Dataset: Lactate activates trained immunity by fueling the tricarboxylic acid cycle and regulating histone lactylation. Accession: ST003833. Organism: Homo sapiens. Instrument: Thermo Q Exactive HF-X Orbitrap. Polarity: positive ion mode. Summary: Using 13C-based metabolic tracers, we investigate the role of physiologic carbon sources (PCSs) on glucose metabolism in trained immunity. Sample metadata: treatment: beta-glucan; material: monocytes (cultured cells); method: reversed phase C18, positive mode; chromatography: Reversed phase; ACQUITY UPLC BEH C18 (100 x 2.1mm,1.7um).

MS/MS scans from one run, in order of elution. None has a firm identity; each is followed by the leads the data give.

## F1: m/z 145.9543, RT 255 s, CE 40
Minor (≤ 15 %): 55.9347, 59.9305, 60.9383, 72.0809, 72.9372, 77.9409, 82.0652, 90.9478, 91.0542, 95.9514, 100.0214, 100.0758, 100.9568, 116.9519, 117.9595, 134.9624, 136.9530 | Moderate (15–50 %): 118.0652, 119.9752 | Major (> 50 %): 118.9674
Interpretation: Reads as inorganic or metal-containing ion. Estimated probability 0.80.

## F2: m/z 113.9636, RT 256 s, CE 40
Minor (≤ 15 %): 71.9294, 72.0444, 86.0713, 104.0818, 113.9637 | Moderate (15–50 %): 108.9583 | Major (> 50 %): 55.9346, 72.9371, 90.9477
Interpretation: Reads as inorganic or metal-containing ion. Estimated probability 0.80. The spectrum may be mixed.

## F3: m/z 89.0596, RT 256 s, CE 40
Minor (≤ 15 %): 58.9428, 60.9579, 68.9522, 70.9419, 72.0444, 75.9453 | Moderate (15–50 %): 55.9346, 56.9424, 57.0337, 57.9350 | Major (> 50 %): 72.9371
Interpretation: Reads as inorganic or metal-containing ion. Estimated probability 0.80. The spectrum may be mixed.

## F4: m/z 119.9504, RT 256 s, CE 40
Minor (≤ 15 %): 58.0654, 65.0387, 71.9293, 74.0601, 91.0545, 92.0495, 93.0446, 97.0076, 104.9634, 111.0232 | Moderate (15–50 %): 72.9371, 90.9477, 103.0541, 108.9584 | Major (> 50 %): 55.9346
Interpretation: Probably not a sample metabolite as such: iron adduct ion, FeCH4O3+. Estimated probability 0.97. The spectrum may be mixed.

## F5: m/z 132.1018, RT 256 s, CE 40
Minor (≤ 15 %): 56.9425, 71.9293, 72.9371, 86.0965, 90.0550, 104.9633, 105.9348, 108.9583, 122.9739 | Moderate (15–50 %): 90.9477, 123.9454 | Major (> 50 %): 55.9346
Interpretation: Composition C6H14NO2+; not identified further. Some main peaks are unassigned, so the spectrum may be mixed. The spectrum may be mixed.

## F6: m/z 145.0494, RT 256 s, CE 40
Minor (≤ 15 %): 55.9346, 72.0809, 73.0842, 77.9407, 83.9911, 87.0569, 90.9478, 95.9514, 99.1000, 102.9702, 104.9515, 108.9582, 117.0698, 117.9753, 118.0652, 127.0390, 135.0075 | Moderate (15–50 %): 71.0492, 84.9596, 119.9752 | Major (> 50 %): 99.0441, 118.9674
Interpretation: Composition C6H9O4+; not identified further. Some main peaks are unassigned, so the spectrum may be mixed.

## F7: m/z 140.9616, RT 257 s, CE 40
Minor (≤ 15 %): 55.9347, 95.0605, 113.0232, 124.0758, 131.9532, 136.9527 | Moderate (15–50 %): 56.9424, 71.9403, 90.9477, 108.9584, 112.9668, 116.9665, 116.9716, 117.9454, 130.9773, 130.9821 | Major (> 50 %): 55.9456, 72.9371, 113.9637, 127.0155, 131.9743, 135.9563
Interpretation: Reads as inorganic or metal-containing ion. Estimated probability 0.80.

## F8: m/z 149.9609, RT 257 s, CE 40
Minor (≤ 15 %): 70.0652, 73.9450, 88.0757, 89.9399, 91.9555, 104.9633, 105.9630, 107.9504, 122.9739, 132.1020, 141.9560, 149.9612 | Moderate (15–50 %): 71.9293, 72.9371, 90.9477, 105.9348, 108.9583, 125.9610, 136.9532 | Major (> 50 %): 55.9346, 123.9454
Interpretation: Reads as inorganic or metal-containing ion. Estimated probability 0.80.

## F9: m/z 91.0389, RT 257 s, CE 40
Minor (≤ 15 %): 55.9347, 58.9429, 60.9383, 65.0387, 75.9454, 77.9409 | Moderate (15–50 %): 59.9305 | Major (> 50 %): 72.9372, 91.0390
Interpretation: Ion C3H7O3+, likely [M+H]+ of C3H6O3; structure open.

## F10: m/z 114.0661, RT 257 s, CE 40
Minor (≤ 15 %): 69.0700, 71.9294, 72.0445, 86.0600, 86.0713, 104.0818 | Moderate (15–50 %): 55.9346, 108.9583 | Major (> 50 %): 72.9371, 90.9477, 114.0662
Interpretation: Ion formula probably C4H8N3O+. This spectrum alone may not be enough to confirm it. Some main peaks are unassigned, so the spectrum may be mixed.

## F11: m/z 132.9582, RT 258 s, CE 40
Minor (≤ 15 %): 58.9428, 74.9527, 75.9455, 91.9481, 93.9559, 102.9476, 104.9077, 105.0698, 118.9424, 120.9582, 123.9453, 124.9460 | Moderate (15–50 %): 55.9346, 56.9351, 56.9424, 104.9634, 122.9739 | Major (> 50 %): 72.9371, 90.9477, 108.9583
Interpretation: Reads as inorganic or metal-containing ion. Estimated probability 0.80.

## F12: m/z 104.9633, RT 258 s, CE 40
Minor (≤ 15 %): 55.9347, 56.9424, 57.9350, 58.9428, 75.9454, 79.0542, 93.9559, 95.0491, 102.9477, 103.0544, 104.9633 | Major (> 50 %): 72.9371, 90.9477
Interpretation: Reads as inorganic or metal-containing ion. Estimated probability 0.80.

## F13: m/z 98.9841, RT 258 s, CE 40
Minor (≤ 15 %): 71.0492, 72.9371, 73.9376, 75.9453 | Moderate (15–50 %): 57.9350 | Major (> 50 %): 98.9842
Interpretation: Reads as inorganic or metal-containing ion. Estimated probability 0.80.

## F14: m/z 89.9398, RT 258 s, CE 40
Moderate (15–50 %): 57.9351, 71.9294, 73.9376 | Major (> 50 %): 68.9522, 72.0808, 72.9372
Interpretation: Reads as inorganic or metal-containing ion. Estimated probability 0.80.

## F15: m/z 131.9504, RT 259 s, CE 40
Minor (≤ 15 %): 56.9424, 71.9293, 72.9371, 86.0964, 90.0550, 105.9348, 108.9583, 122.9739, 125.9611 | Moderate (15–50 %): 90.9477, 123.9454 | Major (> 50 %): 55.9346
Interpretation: Reads as inorganic or metal-containing ion. Estimated probability 0.80. The spectrum may be mixed.
